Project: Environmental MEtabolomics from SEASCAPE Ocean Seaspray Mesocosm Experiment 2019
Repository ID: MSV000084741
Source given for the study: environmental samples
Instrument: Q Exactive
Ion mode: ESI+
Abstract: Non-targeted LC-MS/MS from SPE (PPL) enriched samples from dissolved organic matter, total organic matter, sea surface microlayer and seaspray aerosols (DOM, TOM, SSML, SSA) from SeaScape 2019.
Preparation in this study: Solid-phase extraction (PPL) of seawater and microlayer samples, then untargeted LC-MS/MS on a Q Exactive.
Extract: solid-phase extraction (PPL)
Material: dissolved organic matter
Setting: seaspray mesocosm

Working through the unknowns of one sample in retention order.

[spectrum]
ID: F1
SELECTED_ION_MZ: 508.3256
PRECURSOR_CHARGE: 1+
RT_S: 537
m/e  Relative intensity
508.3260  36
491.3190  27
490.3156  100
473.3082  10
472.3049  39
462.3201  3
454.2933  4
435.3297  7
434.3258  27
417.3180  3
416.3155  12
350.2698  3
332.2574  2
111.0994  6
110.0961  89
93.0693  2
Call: C28H46NO7+; most likely C28H45NO7 as [M+H]+. No structure assigned.
Annotated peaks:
  110.0961 = C7H12N+
  416.3155 = C26H42NO3+ (loss of C2H4O4)
  434.3258 = C26H44NO4+ (loss of C2H2O3)
  454.2933 = C28H40NO4+ (loss of 3 H2O)
  472.3049 = C28H42NO5+ (loss of 2 H2O)
  490.3156 = C28H44NO6+ (loss of H2O)
  508.3260 = precursor

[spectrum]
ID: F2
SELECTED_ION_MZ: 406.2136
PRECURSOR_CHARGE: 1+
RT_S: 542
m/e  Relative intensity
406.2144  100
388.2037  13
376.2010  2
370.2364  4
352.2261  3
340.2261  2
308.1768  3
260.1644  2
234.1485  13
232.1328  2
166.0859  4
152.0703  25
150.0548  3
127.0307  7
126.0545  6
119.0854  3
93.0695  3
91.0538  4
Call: Neutral losses: H2O to 388.2037. Tentative formulas, best first: C22H33NO4P+, score 0.51. Top candidate: [M+H]+ of C22H32NO4P. Under C22H33NO4P+: peaks explained: 388.2037 C22H31NO3P+, 119.0854 C9H11+, 93.0695 C7H9+, 91.0538 C7H7+.

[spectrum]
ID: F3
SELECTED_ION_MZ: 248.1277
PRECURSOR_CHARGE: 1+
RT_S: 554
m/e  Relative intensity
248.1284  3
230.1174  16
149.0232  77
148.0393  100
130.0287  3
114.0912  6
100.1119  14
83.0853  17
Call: [M+H]+ of C14H17NO3, probably 2-(cyclohexylcarbamoyl)benzoic acid, O=C(O)c1ccccc1C(=O)NC1CCCCC1. Likely class: Benzene and substituted derivatives.
Candidates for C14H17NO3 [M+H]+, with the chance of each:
  2-(cyclohexylcarbamoyl)benzoic acid, O=C(O)c1ccccc1C(=O)NC1CCCCC1: 0.76
  other: 0.24
Annotated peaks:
  83.0853 = C6H11+ from *C1CCCCC1
  100.1119 = C6H14N+ from *NC1CCCCC1
  114.0912 = C6H12NO+
  148.0393 = C8H6NO2+
  149.0232 = C8H5O3+ from *C(=O)c1ccccc1C(=O)O
  230.1174 = C14H16NO2+ (loss of H2O)
  248.1284 = precursor

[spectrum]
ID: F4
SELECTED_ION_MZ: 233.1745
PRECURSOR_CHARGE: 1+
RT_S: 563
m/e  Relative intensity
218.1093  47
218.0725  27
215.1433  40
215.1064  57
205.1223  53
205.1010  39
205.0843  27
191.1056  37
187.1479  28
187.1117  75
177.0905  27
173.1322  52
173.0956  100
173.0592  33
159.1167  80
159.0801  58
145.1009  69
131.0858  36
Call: Unassigned.

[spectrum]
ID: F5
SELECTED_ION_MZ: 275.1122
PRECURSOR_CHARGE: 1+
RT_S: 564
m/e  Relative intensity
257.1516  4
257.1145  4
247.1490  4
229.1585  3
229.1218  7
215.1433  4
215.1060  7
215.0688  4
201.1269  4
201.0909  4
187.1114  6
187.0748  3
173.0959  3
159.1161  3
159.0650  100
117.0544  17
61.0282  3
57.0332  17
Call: Ion formula probably C12H19O7+.
Candidates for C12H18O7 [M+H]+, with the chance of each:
  2,3-diacetyloxypropyl 4-oxopentanoate, CC(=O)CCC(=O)OCC(COC(C)=O)OC(C)=O: 0.09
  CC(=O)CCC(=O)OC(COC(C)=O)COC(C)=O (in silico): 0.08
  other: 0.83
Annotated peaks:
  57.0332 = C3H5O+
  117.0544 = C5H9O3+
  159.0650 = C7H11O4+

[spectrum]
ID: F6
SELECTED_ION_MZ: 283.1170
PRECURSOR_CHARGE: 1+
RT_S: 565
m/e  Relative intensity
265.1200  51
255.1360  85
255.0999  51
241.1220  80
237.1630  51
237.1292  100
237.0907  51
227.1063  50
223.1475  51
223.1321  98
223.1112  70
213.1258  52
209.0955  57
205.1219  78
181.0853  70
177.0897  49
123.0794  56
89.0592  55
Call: Ion formula probably C14H19O6+. A better scan would help confirm this.

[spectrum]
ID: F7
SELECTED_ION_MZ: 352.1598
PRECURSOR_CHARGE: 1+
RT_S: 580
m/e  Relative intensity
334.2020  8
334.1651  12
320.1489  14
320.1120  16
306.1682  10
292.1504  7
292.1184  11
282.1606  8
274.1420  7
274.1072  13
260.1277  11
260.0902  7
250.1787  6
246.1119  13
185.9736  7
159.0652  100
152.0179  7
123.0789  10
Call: Ion formula C14H26NO9+; adduct and structure open. A better scan would help confirm this.

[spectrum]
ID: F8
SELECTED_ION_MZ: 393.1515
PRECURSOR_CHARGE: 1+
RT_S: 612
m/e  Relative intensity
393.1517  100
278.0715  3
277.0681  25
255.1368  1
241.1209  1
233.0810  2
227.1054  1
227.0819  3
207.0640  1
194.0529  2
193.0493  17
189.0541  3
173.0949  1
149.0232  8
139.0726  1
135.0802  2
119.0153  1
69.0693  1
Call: Ion formula probably C18H26NaO8+.
Annotated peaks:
  135.0802 = C9H11O+
  139.0726 = C6H12NaO2+
  149.0232 = C8H5O3+
  173.0949 = C12H13O+
  189.0541 = C11H9O3+
  193.0493 = C10H9O4+
  233.0810 = C13H13O4+
  277.0681 = C12H14NaO6+
  393.1517 = precursor

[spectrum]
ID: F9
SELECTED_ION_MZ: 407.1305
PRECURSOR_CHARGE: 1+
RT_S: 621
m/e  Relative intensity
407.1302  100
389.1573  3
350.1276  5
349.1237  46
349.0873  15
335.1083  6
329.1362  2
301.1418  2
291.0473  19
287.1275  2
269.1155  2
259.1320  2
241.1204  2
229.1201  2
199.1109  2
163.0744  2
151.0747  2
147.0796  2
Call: Ion formula probably C18H24NaO9+.

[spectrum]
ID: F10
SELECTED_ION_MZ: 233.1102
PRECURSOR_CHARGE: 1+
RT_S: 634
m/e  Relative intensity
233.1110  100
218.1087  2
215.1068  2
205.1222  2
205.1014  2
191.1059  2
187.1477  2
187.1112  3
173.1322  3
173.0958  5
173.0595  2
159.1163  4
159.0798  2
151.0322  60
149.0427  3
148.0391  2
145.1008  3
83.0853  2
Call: Tentatively N-Cyclohexyl-1,3-benzothiazol-2-amine, c1ccc2sc(NC3CCCCC3)nc2c1 or a related isomer (C13H16N2S, [M+H]+). A better scan would help confirm this.
Candidates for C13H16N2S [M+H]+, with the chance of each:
  N-Cyclohexyl-1,3-benzothiazol-2-amine, c1ccc2sc(NC3CCCCC3)nc2c1: 0.31
  3-cyclohexyl-1H-benzimidazole-2-thione, S=c1[nH]c2ccccc2n1C1CCCCC1: 0.03
  other: 0.66
Annotated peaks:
  145.1008 = C11H13+ (loss of C2H4N2S)
  151.0322 = C7H7N2S+ (loss of C6H10)
  159.1163 = C12H15+ (loss of CH2N2S)
  173.1322 = C13H17+ (loss of N2S)
  233.1110 = precursor

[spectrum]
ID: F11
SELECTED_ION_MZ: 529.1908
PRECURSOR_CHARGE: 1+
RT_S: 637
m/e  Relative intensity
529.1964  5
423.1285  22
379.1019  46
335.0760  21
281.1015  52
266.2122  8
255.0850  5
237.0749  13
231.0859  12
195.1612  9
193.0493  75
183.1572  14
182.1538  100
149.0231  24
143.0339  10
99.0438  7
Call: C24H33O13+; most likely C24H32O13 as [M+H]+. No structure assigned.
Annotated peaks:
  99.0438 = C5H7O2+
  143.0339 = C6H7O4+
  149.0231 = C8H5O3+
  193.0493 = C10H9O4+
  231.0859 = C10H15O6+
  237.0749 = C12H13O5+
  255.0850 = C12H15O6+
  281.1015 = C14H17O6+
  335.0760 = C16H15O8+
  379.1019 = C18H19O9+
  423.1285 = C20H23O10+
  529.1964 = precursor

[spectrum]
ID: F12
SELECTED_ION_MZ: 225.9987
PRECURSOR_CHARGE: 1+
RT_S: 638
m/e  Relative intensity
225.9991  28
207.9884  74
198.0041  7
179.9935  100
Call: [M+H]+ of C9H7NO2S2, probably 2-(1,3-benzothiazol-2-ylsulfanyl)acetic acid, O=C(O)CSc1nc2ccccc2s1. Likely class: Benzothiazoles.
Candidates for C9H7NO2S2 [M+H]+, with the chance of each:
  2-(1,3-benzothiazol-2-ylsulfanyl)acetic acid, O=C(O)CSc1nc2ccccc2s1: 0.79
  other: 0.21
Annotated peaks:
  179.9935 = C8H6NS2+ (loss of CH2O2)
  198.0041 = C8H8NOS2+ (loss of CO)
  207.9884 = C9H6NOS2+ (loss of H2O)
  225.9991 = precursor

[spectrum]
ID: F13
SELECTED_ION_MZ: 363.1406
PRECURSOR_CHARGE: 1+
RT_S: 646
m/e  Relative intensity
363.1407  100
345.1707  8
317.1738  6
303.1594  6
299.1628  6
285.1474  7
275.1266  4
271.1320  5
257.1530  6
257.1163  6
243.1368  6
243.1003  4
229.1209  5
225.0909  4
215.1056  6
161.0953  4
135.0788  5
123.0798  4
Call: Ion formula probably C17H24NaO7+.
Candidates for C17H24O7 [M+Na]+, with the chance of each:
  NT 2 Toxin, CC(=O)OC1C(O)C2OC3C=C(C)C(O)CC3(CO)C1(C)C21CO1: 0.06
  CC(=O)OC1C(C(C)C)C(C(=O)O)C2(O)CCC3C(=O)OC1C32C: 0.05
  CC(=O)OC1CC(C)(O)C2(O)C=CC(O)C2(C)C2OC(=O)C(C)C12: 0.04
  other: 0.85
Annotated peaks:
  123.0798 = C8H11O+
  161.0953 = C11H13O+
  215.1056 = C14H15O2+
  225.0909 = C15H13O2+
  229.1209 = C15H17O2+
  243.1003 = C15H15O3+
  243.1368 = C16H19O2+
  257.1163 = C16H17O3+
  271.1320 = C17H19O3+ (loss of H5NaO4)
  275.1266 = C16H19O4+ (loss of CH5NaO3)
  363.1407 = precursor

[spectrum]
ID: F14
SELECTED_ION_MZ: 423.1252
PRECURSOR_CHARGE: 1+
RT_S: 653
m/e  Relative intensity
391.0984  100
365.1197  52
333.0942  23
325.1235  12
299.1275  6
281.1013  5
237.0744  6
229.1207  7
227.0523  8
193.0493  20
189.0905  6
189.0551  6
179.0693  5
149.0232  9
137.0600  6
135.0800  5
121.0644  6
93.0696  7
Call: Neutral losses: CH4O to 391.0984. Small ions: 137.0600 C8H9O2+, 135.0800 C9H11O+, 121.0644 C8H9O+, 93.0696 C7H9+.

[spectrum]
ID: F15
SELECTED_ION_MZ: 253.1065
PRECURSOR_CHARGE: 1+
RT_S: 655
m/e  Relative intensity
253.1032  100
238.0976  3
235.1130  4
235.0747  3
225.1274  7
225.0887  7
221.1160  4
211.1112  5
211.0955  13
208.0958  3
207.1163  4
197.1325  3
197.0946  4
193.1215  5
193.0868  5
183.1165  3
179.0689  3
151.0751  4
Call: Neutral losses: C2H2O to 211.0955.

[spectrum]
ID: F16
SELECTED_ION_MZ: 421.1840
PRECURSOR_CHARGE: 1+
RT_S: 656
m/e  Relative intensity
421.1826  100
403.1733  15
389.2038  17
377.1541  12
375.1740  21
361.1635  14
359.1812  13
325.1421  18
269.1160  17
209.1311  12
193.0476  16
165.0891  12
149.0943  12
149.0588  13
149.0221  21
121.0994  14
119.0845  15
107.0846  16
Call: Ion formula probably C22H29O8+. A better scan would help confirm this.

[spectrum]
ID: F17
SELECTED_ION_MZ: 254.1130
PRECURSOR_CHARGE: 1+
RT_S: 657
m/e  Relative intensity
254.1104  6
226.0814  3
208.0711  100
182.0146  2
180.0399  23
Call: C11H16N3O4+; most likely C11H15N3O4 as [M+H]+. No structure assigned.
Candidates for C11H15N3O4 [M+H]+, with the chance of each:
  diethyl 2-[(1H-pyrazol-5-ylamino)methylidene]propanedioate, CCOC(=O)C(=CNc1ccn[nH]1)C(=O)OCC: 0.06
  diethyl 2,6-diaminopyridine-3,5-dicarboxylate, CCOC(=O)c1cc(C(=O)OCC)c(N)nc1N: 0.05
  other: 0.89
Annotated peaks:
  180.0399 = C7H6N3O3+ (loss of C4H10O)
  208.0711 = C9H10N3O3+ (loss of C2H6O)
  254.1104 = precursor

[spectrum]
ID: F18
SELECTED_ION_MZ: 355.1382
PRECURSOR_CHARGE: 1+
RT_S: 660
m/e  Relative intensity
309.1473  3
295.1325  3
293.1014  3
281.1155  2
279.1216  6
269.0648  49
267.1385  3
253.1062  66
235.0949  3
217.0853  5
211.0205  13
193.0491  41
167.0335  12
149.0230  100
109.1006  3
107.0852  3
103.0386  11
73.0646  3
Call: C17H23O8+; most likely C17H22O8 as [M+H]+. No structure assigned. Likely class: Benzene and substituted derivatives.
Annotated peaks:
  103.0386 = C4H7O3+
  149.0230 = C8H5O3+
  167.0335 = C8H7O4+
  193.0491 = C10H9O4+
  217.0853 = C13H13O3+
  253.1062 = C13H17O5+
  269.0648 = C12H13O7+ (loss of C5H10O)
  279.1216 = C15H19O5+ (loss of C2H4O3)

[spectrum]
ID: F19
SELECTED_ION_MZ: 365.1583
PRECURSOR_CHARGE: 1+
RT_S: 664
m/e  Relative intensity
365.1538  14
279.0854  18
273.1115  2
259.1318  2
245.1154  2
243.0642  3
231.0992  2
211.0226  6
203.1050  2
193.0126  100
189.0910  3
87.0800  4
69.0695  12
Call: Ion formula probably C19H25O7+.
Annotated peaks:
  69.0695 = C5H9+
  193.0126 = C9H5O5+
  211.0226 = C9H7O6+
  279.0854 = C14H15O6+ (loss of C5H10O)

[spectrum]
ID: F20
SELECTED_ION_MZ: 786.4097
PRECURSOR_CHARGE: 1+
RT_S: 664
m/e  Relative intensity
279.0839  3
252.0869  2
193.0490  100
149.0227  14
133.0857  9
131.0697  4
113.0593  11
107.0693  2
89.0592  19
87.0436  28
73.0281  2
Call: Ion formula probably C35H64NO18+.
Annotated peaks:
  87.0436 = C4H7O2+
  89.0592 = C4H9O2+
  113.0593 = C6H9O2+
  131.0697 = C6H11O3+
  133.0857 = C6H13O3+
  149.0227 = C8H5O3+
  193.0490 = C10H9O4+

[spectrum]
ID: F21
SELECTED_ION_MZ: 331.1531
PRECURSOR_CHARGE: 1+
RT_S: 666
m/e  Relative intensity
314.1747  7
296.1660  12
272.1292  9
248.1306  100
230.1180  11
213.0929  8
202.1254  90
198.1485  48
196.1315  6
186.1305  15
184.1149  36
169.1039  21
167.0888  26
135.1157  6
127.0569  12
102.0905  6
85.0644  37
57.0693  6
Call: Small ions: 85.0644 C5H9O+, 57.0693 C4H9+.

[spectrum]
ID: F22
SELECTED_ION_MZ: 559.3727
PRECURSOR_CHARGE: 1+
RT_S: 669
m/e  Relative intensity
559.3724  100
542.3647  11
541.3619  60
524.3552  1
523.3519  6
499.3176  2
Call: Ion formula probably C32H51N2O6+.
Candidates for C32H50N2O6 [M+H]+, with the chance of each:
  CC1CC(C)CC(C)C(O)C(C#N)=CC=CCC(C2CCCC2C(=O)N2CCOCC2)OC(=O)CC(O)C(C)C1: 0.12
  CC1(C)CC(C(CC(=O)O)NC(=O)CON=C2C=C3CCC4C(CCC5(C)C4CCC5(C)O)C3(C)CC2)CCO1: 0.04
  other: 0.84
Annotated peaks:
  523.3519 = C32H47N2O4+ (loss of 2 H2O)
  541.3619 = C32H49N2O5+ (loss of H2O)
  559.3724 = precursor

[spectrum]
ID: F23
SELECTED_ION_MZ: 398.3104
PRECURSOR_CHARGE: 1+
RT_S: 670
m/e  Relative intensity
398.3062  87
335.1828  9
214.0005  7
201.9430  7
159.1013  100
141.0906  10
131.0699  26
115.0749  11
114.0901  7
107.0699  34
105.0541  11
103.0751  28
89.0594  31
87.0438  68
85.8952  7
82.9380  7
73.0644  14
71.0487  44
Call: Small ions: 159.1013 C8H15O3+, 141.0906 C8H13O2+, 131.0699 C6H11O3+, 115.0749 C6H11O2+, 107.0699 C4H11O3+, 105.0541 C4H9O3+, 103.0751 C5H11O2+, 89.0594 C4H9O2+, 87.0438 C4H7O2+, 73.0644 C4H9O+, 71.0487 C4H7O+. Possible markers: 89.0594 (polyethylene glycol unit).

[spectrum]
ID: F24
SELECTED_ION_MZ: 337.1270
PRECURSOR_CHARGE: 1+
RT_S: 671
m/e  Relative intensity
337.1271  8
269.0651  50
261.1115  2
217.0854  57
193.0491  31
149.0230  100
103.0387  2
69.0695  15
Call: C17H21O7+; most likely C17H20O7 as [M+H]+. No structure assigned. Likely class: Benzene and substituted derivatives.
Annotated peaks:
  69.0695 = C5H9+
  149.0230 = C8H5O3+
  193.0491 = C10H9O4+
  217.0854 = C13H13O3+
  269.0651 = C12H13O7+ (loss of C5H8)
  337.1271 = precursor

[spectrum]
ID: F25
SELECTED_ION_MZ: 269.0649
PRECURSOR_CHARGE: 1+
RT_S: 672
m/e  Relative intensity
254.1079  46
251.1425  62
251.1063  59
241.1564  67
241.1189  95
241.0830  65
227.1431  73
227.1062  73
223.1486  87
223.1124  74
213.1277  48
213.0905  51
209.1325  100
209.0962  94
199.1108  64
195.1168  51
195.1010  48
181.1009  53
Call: Ion formula probably C12H13O7+. A better scan would help confirm this.
